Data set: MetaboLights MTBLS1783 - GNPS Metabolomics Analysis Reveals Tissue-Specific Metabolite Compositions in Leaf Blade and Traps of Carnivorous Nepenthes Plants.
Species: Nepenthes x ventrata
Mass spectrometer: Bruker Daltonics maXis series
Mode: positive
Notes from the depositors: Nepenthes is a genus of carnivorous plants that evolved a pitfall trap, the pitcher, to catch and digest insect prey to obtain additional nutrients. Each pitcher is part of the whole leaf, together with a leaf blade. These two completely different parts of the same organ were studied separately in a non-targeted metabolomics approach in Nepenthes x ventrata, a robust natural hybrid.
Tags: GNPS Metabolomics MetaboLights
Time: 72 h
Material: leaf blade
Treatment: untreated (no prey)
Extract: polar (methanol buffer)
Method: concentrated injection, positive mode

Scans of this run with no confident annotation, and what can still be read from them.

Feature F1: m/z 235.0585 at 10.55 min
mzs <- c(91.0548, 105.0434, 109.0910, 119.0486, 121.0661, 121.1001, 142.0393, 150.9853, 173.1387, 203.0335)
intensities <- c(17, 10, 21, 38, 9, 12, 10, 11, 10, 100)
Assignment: Candidate ion formulas, none certain: C12H11O5+ (30% of fragment height). Losses from the precursor: CH4O to 203.0335.

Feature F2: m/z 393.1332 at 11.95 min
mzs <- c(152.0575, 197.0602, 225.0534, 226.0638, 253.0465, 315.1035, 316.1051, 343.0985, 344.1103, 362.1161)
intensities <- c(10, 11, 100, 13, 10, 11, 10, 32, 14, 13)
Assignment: Best ion formula, uncertain: C23H21O6+. This scan alone may not settle the call. (p = 0.84).
Peak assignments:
m/z 225.0534 C14H9O3+ loss of C9H12O3

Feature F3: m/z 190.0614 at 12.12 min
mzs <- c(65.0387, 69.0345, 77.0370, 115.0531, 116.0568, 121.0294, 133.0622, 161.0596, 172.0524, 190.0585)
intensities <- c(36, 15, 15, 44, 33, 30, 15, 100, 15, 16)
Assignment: By mass alone: 65.0387 C5H5+.

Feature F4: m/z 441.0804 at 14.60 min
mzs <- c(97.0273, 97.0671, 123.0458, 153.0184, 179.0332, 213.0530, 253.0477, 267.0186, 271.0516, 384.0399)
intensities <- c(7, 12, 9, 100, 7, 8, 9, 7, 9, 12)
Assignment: Best ion formula, uncertain: C22H17O10+. Likely class: Flavonoids. (p = 0.86).
Peak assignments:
m/z 253.0477 C15H9O4+ loss of C7H8O6
m/z 213.0530 C13H9O3+
m/z 179.0332 C9H7O4+
m/z 153.0184 C7H5O4+
m/z 97.0273 C5H5O2+

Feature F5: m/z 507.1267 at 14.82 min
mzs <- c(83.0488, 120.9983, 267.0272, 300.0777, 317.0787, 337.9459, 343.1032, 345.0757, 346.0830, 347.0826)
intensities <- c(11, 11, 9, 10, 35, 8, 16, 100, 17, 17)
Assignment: Losses from the precursor: C6H10O5 to 345.0757. By mass alone: 83.0488 C5H7O+.

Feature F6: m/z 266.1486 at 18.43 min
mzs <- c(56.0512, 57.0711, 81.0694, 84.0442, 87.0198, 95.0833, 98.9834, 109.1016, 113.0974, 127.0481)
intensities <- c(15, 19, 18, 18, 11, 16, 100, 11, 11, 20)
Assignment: By mass alone: 84.0442 C4H6NO+, 81.0694 C6H9+.

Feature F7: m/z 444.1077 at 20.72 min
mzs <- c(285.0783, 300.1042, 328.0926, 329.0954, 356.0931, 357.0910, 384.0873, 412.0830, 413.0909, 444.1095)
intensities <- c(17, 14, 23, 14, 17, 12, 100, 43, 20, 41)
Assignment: Losses from the precursor: CH4O to 412.0830, C2H4O2 to 384.0873.

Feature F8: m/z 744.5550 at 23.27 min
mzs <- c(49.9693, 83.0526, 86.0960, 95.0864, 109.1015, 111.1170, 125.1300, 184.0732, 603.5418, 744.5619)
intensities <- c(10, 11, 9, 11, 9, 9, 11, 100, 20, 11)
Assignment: By mass alone: 111.1170 C8H15+, 86.0960 C5H12N+.

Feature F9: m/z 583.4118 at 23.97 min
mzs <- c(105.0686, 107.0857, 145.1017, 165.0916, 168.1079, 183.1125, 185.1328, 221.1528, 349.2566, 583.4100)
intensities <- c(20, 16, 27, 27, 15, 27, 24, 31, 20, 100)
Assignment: Best ion formula, uncertain: C40H55O3+. This scan alone may not settle the call.

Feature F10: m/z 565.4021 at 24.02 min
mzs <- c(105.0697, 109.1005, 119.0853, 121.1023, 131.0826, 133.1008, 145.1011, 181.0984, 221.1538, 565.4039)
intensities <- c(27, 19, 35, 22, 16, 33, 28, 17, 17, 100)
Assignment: The ion is C40H53O2+.

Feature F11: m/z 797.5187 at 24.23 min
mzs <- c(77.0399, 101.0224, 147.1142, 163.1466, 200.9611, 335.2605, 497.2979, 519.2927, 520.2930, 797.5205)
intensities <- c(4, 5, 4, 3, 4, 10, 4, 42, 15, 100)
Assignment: By mass alone: 101.0224 C4H5O3+.

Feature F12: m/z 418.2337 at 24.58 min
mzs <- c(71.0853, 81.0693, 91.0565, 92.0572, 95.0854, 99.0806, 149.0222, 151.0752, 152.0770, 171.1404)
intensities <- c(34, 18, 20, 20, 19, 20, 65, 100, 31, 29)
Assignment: By mass alone: 151.0752 C9H11O2+, 99.0806 C6H11O+, 95.0854 C7H11+, 81.0693 C6H9+, 71.0853 C5H11+.

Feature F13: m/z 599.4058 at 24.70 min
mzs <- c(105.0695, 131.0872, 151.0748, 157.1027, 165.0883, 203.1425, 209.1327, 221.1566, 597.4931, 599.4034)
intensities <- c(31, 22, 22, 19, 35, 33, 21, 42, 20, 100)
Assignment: By mass alone: 105.0695 C8H9+.

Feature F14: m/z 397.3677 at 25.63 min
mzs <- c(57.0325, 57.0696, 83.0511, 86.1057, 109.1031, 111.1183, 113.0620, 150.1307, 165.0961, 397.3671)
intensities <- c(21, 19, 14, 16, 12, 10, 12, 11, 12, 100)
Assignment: By mass alone: 57.0696 C4H9+.

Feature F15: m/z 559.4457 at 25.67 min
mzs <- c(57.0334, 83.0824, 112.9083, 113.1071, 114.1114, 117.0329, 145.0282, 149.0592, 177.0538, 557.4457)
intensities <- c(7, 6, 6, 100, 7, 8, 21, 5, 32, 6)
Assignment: By mass alone: 113.1071 C6H13N2+, 57.0334 C3H5O+.

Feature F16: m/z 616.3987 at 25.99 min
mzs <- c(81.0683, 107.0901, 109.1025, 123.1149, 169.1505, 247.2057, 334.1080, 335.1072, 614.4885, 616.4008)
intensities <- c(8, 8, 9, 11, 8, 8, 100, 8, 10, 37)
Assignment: Not annotated.

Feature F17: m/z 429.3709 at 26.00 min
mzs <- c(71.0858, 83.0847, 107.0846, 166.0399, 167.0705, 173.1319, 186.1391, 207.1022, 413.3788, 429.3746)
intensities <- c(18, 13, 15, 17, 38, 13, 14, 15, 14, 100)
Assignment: By mass alone: 173.1319 C13H17+, 107.0846 C8H11+, 83.0847 C6H11+, 71.0858 C5H11+.

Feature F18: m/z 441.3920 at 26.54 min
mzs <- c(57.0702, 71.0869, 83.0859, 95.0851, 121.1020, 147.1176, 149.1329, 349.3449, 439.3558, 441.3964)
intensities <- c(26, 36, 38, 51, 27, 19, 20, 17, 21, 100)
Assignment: By mass alone: 95.0851 C7H11+, 57.0702 C4H9+.

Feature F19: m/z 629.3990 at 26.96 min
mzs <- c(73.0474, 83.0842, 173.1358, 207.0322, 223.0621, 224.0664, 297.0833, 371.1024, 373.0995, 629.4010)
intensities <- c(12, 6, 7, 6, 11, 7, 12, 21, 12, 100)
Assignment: Unassigned.

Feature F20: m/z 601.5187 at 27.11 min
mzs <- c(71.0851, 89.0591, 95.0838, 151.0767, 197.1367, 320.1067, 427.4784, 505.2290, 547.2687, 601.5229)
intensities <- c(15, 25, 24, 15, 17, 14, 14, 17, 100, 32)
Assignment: By mass alone: 89.0591 C4H9O2+, 71.0851 C5H11+.

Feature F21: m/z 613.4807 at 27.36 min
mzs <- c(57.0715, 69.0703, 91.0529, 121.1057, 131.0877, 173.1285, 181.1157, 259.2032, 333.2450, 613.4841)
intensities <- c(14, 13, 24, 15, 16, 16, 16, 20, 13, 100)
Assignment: Best ion formula, uncertain: C39H65O5+.
